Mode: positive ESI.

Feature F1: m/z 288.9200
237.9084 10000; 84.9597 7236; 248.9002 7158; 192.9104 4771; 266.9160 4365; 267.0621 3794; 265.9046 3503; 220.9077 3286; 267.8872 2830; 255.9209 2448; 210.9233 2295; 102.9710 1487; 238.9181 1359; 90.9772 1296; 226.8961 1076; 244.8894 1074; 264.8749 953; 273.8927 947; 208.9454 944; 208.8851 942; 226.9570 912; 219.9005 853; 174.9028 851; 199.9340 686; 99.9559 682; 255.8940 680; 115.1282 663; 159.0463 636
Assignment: Likely inorganic or metal-containing ion. Elutes at 499 s.

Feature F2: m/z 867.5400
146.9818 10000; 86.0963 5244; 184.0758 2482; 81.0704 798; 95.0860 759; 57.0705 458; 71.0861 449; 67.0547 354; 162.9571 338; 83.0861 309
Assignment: Fragments with one fitting formula: 95.0860 C7H11+, 86.0963 C5H12N+, 81.0704 C6H9+. Formula: undetermined. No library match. Elutes at 460 s.

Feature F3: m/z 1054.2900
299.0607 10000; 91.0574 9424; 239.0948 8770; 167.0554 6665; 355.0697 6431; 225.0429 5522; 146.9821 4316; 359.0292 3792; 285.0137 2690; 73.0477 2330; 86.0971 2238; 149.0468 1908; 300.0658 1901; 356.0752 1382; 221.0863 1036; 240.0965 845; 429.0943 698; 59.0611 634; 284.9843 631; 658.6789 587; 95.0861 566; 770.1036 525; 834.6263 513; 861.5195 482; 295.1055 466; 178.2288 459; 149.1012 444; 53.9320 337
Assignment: Likely siloxane background ion. Elutes at 439 s.

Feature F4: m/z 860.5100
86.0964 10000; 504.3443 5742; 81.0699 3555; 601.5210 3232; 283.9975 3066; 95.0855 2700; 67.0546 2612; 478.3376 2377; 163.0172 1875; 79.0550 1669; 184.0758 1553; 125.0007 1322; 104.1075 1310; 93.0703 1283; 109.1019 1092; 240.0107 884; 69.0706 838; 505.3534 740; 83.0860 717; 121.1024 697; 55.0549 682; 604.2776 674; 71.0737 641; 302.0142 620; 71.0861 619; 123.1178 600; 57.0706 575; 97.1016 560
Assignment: Fragments with one fitting formula: 109.1019 C8H13+, 104.1075 C5H14NO+, 95.0855 C7H11+, 93.0703 C7H9+, 86.0964 C5H12N+, 81.0699 C6H9+, 79.0550 C6H7+, 67.0546 C5H7+. Formula: undetermined. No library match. Elutes at 464 s.

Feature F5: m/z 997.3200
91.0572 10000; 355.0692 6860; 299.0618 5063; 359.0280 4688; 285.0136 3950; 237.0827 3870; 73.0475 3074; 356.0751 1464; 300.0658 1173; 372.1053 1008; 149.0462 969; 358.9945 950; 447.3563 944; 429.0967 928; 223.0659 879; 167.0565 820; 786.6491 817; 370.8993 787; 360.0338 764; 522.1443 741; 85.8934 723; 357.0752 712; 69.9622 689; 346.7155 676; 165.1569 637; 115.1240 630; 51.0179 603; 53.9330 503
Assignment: Likely siloxane background ion. Elutes at 412 s.

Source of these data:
Source: Homo sapiens
Acquired on: Q Exactive
Preparation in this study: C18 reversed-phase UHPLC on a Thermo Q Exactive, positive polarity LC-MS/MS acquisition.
Material: feces
Method: C18 RP-UHPLC, positive mode, Q Exactive
Study: ONR HumanStudy
